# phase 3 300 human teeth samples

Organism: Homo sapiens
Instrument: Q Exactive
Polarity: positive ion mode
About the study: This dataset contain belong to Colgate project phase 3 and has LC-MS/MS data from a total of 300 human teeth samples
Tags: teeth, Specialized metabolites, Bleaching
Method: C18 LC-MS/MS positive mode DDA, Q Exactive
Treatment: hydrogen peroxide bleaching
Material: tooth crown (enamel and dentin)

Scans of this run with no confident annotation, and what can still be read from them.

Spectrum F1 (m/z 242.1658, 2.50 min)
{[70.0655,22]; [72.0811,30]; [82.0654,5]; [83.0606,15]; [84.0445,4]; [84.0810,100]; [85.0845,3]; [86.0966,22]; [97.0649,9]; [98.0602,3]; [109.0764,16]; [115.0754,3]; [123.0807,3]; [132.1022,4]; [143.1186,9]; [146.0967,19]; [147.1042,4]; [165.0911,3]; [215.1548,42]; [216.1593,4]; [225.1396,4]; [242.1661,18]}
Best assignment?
Best ion formula, uncertain: C15H20N3+. Confidence 0.55.
Peak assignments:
  70.0655: C4H8N+ (C11H12N2 lost)
  72.0811: C4H10N+ (C11H10N2 lost)
  82.0654: C5H8N+ (C10H12N2 lost)
  83.0606: C4H7N2+ (C11H13N lost)
  84.0810: C5H10N+ (C10H10N2 lost)
  86.0966: C5H12N+ (C10H8N2 lost)
  109.0764: C6H9N2+ (C9H11N lost)
  146.0967: C10H12N+ (C5H8N2 lost)
  215.1548: C14H19N2+ (HCN lost)
  225.1396: C15H17N2+ (NH3 lost)
  242.1661: precursor

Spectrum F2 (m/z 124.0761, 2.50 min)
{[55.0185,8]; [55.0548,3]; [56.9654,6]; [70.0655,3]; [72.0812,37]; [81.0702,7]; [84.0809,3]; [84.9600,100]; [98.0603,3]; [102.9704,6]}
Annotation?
Best ion formula, uncertain: C7H10NO+. This scan alone may not settle the call. Some main peaks are unassigned, so the spectrum may be mixed.

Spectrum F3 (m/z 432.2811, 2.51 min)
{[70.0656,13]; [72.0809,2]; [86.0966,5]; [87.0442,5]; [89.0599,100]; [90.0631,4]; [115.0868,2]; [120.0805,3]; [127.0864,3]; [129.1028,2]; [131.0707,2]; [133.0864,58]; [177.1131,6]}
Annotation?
Likely Nonaethylene glycol, OCCOCCOCCOCCOCCOCCOCCOCCOCCO (C18H38O10, [M+NH4]+). Class: Organooxygen compounds. Confidence 0.82.
Chance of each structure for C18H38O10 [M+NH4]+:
  Nonaethylene glycol, OCCOCCOCCOCCOCCOCCOCCOCCOCCO (0.82)
  something else (0.18)
Peak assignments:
  87.0442: C4H7O2+
  89.0599: C4H9O2+ from *CCOCCO
  133.0864: C6H13O3+ from *CCOCCOCCO
  177.1131: C8H17O4+ from *CCOCCOCCOCCO

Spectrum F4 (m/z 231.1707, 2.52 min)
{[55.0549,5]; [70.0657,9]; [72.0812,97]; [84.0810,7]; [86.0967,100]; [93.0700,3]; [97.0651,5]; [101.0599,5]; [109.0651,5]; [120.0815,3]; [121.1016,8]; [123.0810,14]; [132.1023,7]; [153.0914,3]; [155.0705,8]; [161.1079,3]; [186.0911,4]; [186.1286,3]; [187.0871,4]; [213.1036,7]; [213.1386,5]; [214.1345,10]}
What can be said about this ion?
[M+H]+ of C11H22N2O3; a weak lead is ValylIsoleucine, CCC(C)C(NC(=O)C(N)C(C)C)C(=O)O or something close to it. Class: Carboxylic acids and derivatives. Confidence 0.52.
Peak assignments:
  55.0549: C4H7+ (C7H16N2O3 lost)
  70.0657: C4H8N+ (C7H15NO3 lost)
  72.0812: C4H10N+ (C7H13NO3 lost)
  84.0810: C5H10N+ (C6H13NO3 lost)
  86.0967: C5H12N+ (C6H11NO3 lost)
  97.0651: C6H9O+ (C5H14N2O2 lost)
  101.0599: C5H9O2+ (C6H14N2O lost)
  109.0651: C7H9O+ (C4H14N2O2 lost)
  121.1016: C9H13+ (C2H10N2O3 lost)
  123.0810: C8H11O+ (C3H12N2O2 lost)
  132.1023: C6H14NO2+ (C5H9NO lost)

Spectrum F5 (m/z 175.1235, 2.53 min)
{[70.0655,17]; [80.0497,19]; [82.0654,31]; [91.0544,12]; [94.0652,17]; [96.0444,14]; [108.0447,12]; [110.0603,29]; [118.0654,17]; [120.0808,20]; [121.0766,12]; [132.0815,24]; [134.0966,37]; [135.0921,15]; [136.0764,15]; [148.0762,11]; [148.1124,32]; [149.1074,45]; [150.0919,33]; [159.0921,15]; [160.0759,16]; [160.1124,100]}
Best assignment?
The ion is C11H15N2+. Confidence 0.91.
Peak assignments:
  70.0655: C4H8N+ (C7H7N lost)
  80.0497: C5H6N+ (C6H9N lost)
  82.0654: C5H8N+ (C6H7N lost)
  91.0544: C7H7+ (C4H8N2 lost)
  94.0652: C6H8N+ (C5H7N lost)
  118.0654: C8H8N+ (C3H7N lost)
  120.0808: C8H10N+ (C3H5N lost)
  121.0766: C7H9N2+ (C4H6 lost)
  132.0815: C9H10N+ (C2H5N lost)
  134.0966: C9H12N+ (C2H3N lost)
  135.0921: C8H11N2+ (C3H4 lost)
  148.1124: C10H14N+ (HCN lost)
  149.1074: C9H13N2+ (C2H2 lost)
  159.0921: C10H11N2+ (CH4 lost)

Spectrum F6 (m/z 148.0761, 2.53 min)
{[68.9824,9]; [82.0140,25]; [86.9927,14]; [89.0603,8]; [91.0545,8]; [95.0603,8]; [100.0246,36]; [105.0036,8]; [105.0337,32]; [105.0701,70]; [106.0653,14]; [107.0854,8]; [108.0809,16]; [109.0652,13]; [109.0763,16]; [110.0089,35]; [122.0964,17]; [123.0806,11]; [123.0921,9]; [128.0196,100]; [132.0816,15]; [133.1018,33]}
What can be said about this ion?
Best ion formula, uncertain: C9H10NO+. This scan alone may not settle the call. Some main peaks are unassigned, so the spectrum may be mixed.

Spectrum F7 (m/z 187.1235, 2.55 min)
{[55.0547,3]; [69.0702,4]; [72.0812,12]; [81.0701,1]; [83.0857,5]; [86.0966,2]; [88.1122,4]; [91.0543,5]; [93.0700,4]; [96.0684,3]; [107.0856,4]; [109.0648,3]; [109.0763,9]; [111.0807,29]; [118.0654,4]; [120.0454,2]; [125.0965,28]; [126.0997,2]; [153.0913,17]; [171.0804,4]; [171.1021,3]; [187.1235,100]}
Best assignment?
Best ion formula, uncertain: C12H15N2+. The call may need more than this one scan.

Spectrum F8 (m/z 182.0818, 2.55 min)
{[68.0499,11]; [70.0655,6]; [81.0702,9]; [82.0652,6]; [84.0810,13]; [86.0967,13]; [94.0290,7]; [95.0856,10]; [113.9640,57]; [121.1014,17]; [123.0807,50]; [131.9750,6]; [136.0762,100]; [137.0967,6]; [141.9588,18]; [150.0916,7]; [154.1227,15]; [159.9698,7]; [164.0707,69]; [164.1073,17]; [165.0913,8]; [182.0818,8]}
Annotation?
Likely formula C9H11NO3 ([M+H]+, ion C9H12NO3+). Confidence 0.82.
Peak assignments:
  68.0499: C4H6N+ (C5H6O3 lost)
  70.0655: C4H8N+ (C5H4O3 lost)
  81.0702: C6H9+ (C3H3NO3 lost)
  82.0652: C5H8N+ (C4H4O3 lost)
  84.0810: C5H10N+ (C4H2O3 lost)
  94.0290: C5H4NO+ (C4H8O2 lost)
  95.0856: C7H11+ (C2HNO3 lost)
  123.0807: C8H11O+ (CHNO2 lost)
  136.0762: C8H10NO+ (CH2O2 lost)
  164.0707: C9H10NO2+ (H2O lost)
  182.0818: precursor

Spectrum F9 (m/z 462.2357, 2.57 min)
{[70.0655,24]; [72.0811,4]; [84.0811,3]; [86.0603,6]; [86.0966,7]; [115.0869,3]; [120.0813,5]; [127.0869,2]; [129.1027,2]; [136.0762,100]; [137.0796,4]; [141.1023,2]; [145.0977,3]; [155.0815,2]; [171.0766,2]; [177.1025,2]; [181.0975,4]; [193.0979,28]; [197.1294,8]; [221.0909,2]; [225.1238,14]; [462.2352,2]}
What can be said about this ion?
Small ions: 136.0762 C8H10NO+, 120.0813 C8H10N+, 86.0966 C5H12N+, 86.0603 C4H8NO+, 70.0655 C4H8N+.

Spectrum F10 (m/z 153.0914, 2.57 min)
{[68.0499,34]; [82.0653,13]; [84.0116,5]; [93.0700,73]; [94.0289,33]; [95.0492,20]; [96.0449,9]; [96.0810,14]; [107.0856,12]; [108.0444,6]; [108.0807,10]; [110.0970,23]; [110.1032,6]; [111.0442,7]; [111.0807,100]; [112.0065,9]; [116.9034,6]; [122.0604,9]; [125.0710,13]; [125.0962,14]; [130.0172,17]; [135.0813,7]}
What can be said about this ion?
Best ion formula, uncertain: C9H13O2+. Confidence 0.80.
Peak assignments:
  93.0700: C7H9+ (C2H4O2 lost)
  95.0492: C6H7O+ (C3H6O lost)
  107.0856: C8H11+ (CH2O2 lost)
  111.0442: C6H7O2+ (C3H6 lost)
  111.0807: C7H11O+ (C2H2O lost)
  125.0962: C8H13O+ (CO lost)
  135.0813: C9H11O+ (H2O lost)

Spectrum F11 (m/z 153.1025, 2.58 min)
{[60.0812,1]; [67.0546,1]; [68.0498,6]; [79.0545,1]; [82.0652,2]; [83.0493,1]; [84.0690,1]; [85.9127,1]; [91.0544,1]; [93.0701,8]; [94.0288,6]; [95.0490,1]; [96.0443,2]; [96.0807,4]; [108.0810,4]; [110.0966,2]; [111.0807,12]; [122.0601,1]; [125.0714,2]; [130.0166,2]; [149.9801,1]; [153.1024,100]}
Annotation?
Likely formula C8H12N2O ([M+H]+, ion C8H13N2O+). Confidence 0.72.
Peak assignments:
  60.0812: C3H10N+ (C5H3NO lost)
  67.0546: C5H7+ (C3H6N2O lost)
  68.0498: C4H6N+ (C4H7NO lost)
  79.0545: C6H7+ (C2H6N2O lost)
  82.0652: C5H8N+ (C3H5NO lost)
  83.0493: C5H7O+ (C3H6N2 lost)
  91.0544: C7H7+ (CH6N2O lost)
  93.0701: C7H9+ (CH4N2O lost)
  94.0288: C5H4NO+ (C3H9N lost)
  95.0490: C6H7O+ (C2H6N2 lost)
  96.0443: C5H6NO+ (C3H7N lost)
  96.0807: C6H10N+ (C2H3NO lost)
  108.0810: C7H10N+ (CH3NO lost)
  110.0966: C7H12N+ (HNCO lost)
  111.0807: C7H11O+ (CH2N2 lost)
  122.0601: C7H8NO+ (CH5N lost)
  125.0714: C6H9N2O+ (C2H4 lost)
  153.1024: precursor

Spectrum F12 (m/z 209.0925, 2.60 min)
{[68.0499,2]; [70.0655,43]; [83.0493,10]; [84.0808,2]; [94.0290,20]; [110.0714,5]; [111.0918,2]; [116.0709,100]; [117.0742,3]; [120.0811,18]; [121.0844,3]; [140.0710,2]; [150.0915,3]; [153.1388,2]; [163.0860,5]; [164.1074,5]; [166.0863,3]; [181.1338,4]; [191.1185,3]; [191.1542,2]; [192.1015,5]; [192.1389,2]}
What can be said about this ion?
[M+H]+ of C10H12N2O3; a weak lead is 1-(1H-pyrrole-2-carbonyl)pyrrolidine-2-carboxylic acid, O=C(O)C1CCCN1C(=O)c1ccc[nH]1 or something close to it. Class: Carboxylic acids and derivatives. Confidence 0.51.
Chance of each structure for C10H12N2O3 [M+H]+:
  1-(1H-pyrrole-2-carbonyl)pyrrolidine-2-carboxylic acid, O=C(O)C1CCCN1C(=O)c1ccc[nH]1 (0.35)
  something else (0.65)
Peak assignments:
  70.0655: C4H8N+ (C6H5NO3 lost)
  83.0493: C5H7O+ (C5H6N2O2 lost)
  94.0290: C5H4NO+ (C5H9NO2 lost)
  116.0709: C5H10NO2+ (C5H3NO lost)
  120.0811: C8H10N+ (C2H3NO3 lost)
  163.0860: C9H11N2O+ (CH2O2 lost)

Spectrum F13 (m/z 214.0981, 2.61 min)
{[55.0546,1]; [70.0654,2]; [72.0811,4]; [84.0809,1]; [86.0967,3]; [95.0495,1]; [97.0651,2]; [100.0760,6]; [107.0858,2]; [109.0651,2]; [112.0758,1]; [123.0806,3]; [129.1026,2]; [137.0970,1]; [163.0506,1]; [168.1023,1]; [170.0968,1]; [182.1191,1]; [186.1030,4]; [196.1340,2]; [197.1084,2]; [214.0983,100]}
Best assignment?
Formula candidates: C12H12N3O+, score 0.18. Neutral losses: CO to 186.1030. Small ions: 170.0968 C12H12N+, 123.0806 C8H11O+, 112.0758 C6H10NO+, 109.0651 C7H9O+, 107.0858 C8H11+, 100.0760 C5H10NO+, 97.0651 C6H9O+, 95.0495 C6H7O+, 86.0967 C5H12N+, 84.0809 C5H10N+, 72.0811 C4H10N+, 70.0654 C4H8N+, 55.0546 C4H7+.

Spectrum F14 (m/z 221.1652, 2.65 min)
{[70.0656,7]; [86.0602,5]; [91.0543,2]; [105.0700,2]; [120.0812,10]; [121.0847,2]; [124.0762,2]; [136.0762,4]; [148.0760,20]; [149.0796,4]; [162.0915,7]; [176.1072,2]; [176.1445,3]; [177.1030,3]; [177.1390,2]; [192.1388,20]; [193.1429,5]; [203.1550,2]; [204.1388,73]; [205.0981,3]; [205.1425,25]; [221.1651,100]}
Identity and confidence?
Likely formula C13H20N2O ([M+H]+, ion C13H21N2O+). Confidence 0.87.
Peak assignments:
  70.0656: C4H8N+ (C9H13NO lost)
  86.0602: C4H8NO+ (C9H13N lost)
  120.0812: C8H10N+ (C5H11NO lost)
  136.0762: C8H10NO+ (C5H11N lost)
  148.0760: C9H10NO+ (C4H11N lost)
  162.0915: C10H12NO+ (C3H9N lost)
  176.1445: C12H18N+ (CH3NO lost)
  192.1388: C12H18NO+ (CH3N lost)
  204.1388: C13H18NO+ (NH3 lost)
  221.1651: precursor

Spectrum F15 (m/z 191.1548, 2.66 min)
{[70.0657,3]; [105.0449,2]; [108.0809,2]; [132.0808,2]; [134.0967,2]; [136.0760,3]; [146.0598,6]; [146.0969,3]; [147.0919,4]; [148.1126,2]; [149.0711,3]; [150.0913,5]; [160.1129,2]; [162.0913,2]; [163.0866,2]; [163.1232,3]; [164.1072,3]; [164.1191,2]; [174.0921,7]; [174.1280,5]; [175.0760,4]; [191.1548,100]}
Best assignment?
The ion is C12H19N2+. This scan alone may not settle the call.

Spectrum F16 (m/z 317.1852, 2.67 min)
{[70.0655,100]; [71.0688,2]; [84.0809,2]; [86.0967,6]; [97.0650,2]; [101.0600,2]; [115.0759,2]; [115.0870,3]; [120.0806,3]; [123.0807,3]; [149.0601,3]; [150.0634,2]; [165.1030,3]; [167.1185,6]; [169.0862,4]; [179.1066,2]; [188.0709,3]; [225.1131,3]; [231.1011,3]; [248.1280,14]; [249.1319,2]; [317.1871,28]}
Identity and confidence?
Likely formula C18H24N2O3 ([M+H]+, ion C18H25N2O3+). Confidence 0.71.
Peak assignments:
  70.0655: C4H8N+
  86.0967: C5H12N+
  167.1185: C9H15N2O+ (C9H10O2 lost)
  169.0862: C9H13O3+ (C9H12N2 lost)
  248.1280: C14H18NO3+ (C4H7N lost)
  317.1871: precursor

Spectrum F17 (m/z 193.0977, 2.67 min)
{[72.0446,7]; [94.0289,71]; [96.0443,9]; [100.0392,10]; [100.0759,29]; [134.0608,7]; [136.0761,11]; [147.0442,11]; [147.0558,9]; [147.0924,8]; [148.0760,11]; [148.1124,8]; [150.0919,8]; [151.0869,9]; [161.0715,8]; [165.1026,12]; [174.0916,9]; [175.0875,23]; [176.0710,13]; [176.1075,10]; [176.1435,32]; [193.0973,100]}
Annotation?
Best ion formula, uncertain: C10H13N2O2+. Confidence 0.72.
Peak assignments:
  72.0446: C3H6NO+ (C7H7NO lost)
  94.0289: C5H4NO+ (C5H9NO lost)
  96.0443: C5H6NO+ (C5H7NO lost)
  100.0392: C4H6NO2+ (C6H7N lost)
  100.0759: C5H10NO+ (C5H3NO lost)
  134.0608: C8H8NO+ (C2H5NO lost)
  136.0761: C8H10NO+ (C2H3NO lost)
  147.0442: C9H7O2+ (CH6N2 lost)
  147.0558: C8H7N2O+ (C2H6O lost)
  147.0924: C9H11N2+ (CH2O2 lost)
  148.0760: C9H10NO+ (CH3NO lost)
  150.0919: C9H12NO+ (HNCO lost)
  151.0869: C8H11N2O+ (C2H2O lost)
  161.0715: C9H9N2O+ (CH4O lost)
  165.1026: C9H13N2O+ (CO lost)
  175.0875: C10H11N2O+ (H2O lost)
  176.0710: C10H10NO2+ (NH3 lost)
  193.0973: precursor

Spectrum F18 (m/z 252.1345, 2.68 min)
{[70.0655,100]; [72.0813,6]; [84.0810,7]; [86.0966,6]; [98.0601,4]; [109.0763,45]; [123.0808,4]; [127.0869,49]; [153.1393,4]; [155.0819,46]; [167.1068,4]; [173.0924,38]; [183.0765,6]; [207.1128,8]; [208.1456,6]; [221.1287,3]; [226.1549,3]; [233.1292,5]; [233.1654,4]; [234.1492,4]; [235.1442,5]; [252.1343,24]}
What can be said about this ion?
Best ion formula, uncertain: C12H18N3O3+. Confidence 0.82.
Peak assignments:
  70.0655: C4H8N+ (C8H10N2O3 lost)
  72.0813: C4H10N+ (C8H8N2O3 lost)
  84.0810: C5H10N+ (C7H8N2O3 lost)
  86.0966: C5H12N+ (C7H6N2O3 lost)
  98.0601: C5H8NO+ (C7H10N2O2 lost)
  109.0763: C6H9N2+ (C6H9NO3 lost)
  127.0869: C6H11N2O+ (C6H7NO2 lost)
  155.0819: C7H11N2O2+ (C5H7NO lost)
  173.0924: C7H13N2O3+ (C5H5N lost)
  183.0765: C8H11N2O3+ (C4H7N lost)
  207.1128: C11H15N2O2+ (CH3NO lost)
  208.1456: C11H18N3O+ (CO2 lost)
  252.1343: precursor

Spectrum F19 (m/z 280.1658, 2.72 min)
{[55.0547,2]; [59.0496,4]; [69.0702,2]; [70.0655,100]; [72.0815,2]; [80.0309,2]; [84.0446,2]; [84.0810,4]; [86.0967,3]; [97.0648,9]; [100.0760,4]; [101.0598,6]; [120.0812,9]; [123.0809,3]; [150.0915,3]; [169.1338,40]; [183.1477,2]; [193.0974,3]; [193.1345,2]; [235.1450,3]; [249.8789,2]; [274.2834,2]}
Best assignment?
Formula candidates: C14H22N3O3+, score 0.73. If right, neutral C14H21N3O3, [M+H]+. Under C14H22N3O3+: assigned ions: 169.1338 C9H17N2O+, 120.0812 C8H10N+, 101.0598 C5H9O2+, 100.0760 C5H10NO+, 97.0648 C6H9O+, 84.0810 C5H10N+, 70.0655 C4H8N+.

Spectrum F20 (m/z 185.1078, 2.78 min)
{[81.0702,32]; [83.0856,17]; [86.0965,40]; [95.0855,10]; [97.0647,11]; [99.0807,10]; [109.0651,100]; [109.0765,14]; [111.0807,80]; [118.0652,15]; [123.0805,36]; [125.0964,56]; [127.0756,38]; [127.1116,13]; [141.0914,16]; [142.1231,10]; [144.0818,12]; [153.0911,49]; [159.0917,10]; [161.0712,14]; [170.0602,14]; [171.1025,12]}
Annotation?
Small ions: 159.0917 C10H11N2+, 118.0652 C8H8N+, 95.0855 C7H11+, 83.0856 C6H11+, 81.0702 C6H9+.

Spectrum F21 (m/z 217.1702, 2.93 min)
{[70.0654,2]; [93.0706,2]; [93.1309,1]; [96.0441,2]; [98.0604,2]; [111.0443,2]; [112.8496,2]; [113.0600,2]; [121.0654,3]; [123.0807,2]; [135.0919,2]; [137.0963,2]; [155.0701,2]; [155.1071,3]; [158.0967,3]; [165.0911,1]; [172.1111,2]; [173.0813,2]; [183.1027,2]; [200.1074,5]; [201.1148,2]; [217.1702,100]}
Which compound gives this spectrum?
Best ion formula, uncertain: C14H21N2+. Another ion of the same compound would help confirm this.

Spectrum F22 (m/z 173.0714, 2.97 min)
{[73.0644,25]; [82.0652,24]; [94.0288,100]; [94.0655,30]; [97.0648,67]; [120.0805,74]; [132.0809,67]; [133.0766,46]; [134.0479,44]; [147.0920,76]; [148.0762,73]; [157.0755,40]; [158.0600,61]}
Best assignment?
Small ions: 133.0766 C8H9N2+, 97.0648 C6H9O+, 94.0655 C6H8N+, 94.0288 C5H4NO+.
